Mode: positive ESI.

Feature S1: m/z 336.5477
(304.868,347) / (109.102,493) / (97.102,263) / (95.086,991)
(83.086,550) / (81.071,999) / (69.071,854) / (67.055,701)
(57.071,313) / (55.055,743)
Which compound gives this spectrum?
Fragments with one fitting formula: 109.102 C8H13+, 97.102 C7H13+, 95.086 C7H11+, 83.086 C6H11+, 81.071 C6H9+, 69.071 C5H9+, 67.055 C5H7+. The spectrum may be mixed. Retention 14.4 min. Energy setting: 55.

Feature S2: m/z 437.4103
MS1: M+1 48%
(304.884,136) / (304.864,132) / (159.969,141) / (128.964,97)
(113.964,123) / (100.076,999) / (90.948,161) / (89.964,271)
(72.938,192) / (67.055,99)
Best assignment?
Fragments with one fitting formula: 100.076 C5H10NO+. Retention 14.4 min. Energy setting: 55.

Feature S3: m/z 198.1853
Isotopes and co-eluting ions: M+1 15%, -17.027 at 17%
(111.081,205) = C7H11O+ loss of C5H13N / (107.086,316) = C8H11+ loss of C4H13NO / (97.102,583) = C7H13+ / (95.086,334) = C7H11+
(93.070,216) = C7H9+ / (83.086,994) = C6H11+ / (81.071,360) = C6H9+ / (69.071,810) = C5H9+
(57.071,451) = C4H9+ / (55.055,999) = C4H7+
What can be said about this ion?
Likely Azacyclotridecan-2-one, O=C1CCCCCCCCCCCN1 (C12H23NO, [M+H]+). Retention 14.4 min. Energy setting: 55.
Candidates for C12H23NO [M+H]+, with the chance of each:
Azacyclotridecan-2-one, O=C1CCCCCCCCCCCN1 (0.76)
none of these (0.24)

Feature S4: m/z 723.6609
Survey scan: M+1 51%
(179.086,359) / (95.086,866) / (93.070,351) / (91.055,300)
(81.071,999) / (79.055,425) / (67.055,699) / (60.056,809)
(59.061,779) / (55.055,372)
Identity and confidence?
Fragments with one fitting formula: 95.086 C7H11+, 93.070 C7H9+, 91.055 C7H7+, 81.071 C6H9+, 79.055 C6H7+. Retention 14.4 min. Energy setting: 55.

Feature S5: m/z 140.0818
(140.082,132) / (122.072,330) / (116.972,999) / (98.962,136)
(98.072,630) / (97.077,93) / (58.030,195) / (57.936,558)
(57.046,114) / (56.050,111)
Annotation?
Ion C6H10N3O+, likely [M+H]+ of C6H9N3O; structure open. The spectrum may be mixed. Retention 14.4 min. Energy setting: 55.

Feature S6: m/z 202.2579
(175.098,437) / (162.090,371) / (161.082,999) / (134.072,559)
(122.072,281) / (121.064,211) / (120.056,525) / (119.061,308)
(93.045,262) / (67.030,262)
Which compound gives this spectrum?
No annotation. Retention 14.4 min. Energy setting: 55.

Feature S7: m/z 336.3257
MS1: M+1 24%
(109.102,491) = C8H13+ / (97.102,331) = C7H13+ / (95.086,765) = C7H11+ / (93.070,410) = C7H9+
(83.086,543) = C6H11+ / (81.071,999) = C6H9+ / (69.071,914) = C5H9+ / (67.055,675) = C5H7+
(57.071,263) = C4H9+ / (55.055,677) = C4H7+
Identity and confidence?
A weak lead: FA 22:2 amide, C22H41NO, [M+H]+. Retention 14.4 min. Energy setting: 55.

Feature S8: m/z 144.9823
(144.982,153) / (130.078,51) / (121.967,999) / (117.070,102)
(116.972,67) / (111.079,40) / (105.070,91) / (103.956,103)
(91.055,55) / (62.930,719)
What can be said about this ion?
Likely inorganic or metal-containing ion. A better scan would help confirm this. Retention 14.4 min. Energy setting: 55.

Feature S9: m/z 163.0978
(163.098,287) = precursor / (122.072,241) = C6H8N3+ loss of C2H3N / (121.102,820) / (107.086,771)
(95.086,832) / (93.071,720) / (81.071,999) = C6H9+ loss of C2H2N4 / (79.055,670) = C6H7+ loss of C2H4N4
(67.055,411) = C5H7+ loss of C3H4N4 / (54.035,349) = C3H4N+
Best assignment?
Ion C8H11N4+, likely [M+H]+ of C8H10N4; structure open. Retention 14.4 min. Energy setting: 55.

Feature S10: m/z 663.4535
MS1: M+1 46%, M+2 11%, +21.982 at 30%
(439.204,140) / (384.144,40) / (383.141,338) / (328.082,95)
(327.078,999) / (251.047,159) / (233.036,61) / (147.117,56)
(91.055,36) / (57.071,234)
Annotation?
Ion C42H64O4P+, likely [M+H]+ of C42H63O4P; structure open. Retention 14.4 min. Energy setting: 55.

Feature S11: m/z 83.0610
(83.061,725) = precursor / (56.050,999) = C3H6N+ loss of HCN / (55.055,23)
Annotation?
Ion C4H7N2+, likely [M+H]+ of C4H6N2; structure open. Retention 14.4 min. Energy setting: 55.
Candidates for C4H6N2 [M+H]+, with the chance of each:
Fomepizole, Cc1cn[nH]c1 (0.29)
4-methylimidazole, Cc1cnc[nH]1 (0.08)
1-Methylimidazole, Cn1ccnc1 (0.08)
2-Methylimidazole, Cc1ncc[nH]1 (0.04)
none of these (0.51)

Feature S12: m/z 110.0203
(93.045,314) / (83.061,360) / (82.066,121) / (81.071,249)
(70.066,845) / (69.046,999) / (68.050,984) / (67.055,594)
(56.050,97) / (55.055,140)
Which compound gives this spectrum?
Not annotated. The spectrum may be mixed. Retention 14.4 min. Energy setting: 55.

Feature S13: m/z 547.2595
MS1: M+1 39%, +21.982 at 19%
(180.089,67) / (179.086,999) = C14H11+ / (178.078,424) = C14H10+• / (112.076,26)
(86.097,105) = C5H12N+ / (69.071,51) = C5H9+
What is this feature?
Ion formula probably C35H35N2O4+. Retention 14.4 min. Energy setting: 55.

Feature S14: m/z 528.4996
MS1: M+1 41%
(242.248,457) = C15H32NO+ / (224.237,484) = C15H30N+ / (179.086,608) / (95.086,999) = C7H11+
(81.071,811) = C6H9+ / (70.066,465) = C4H8N+ / (69.071,796) = C5H9+ / (67.055,791) = C5H7+
(60.045,768) = C2H6NO+ / (55.055,530) = C4H7+
Annotation?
Likely the lipid Cer 32:0;O3 (C32H65NO4, [M+H]+). Retention 14.4 min. Energy setting: 55.

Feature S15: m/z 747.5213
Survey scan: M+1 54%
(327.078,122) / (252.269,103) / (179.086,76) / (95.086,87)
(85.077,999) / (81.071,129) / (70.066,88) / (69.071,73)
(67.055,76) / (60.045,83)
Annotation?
Fragments with one fitting formula: 95.086 C7H11+, 85.077 C4H9N2+, 81.071 C6H9+, 69.071 C5H9+. Tentative formulas, best first: C35H75N2O14+, score 0.10. Retention 14.4 min. Energy setting: 55.

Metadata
Species: Bacteroides thetaiotaomicron
Mass spectrometer: Thermo Q-Exactive HF
Sample: material: microbial cells; strain: ATCC 29148; treatment: 13C-labelled inulin tracer; method: Fmoc-derivatization-LC-HRMS; time: 24 h; sample source: Bacteroides thetaiotaomicron cells
Project: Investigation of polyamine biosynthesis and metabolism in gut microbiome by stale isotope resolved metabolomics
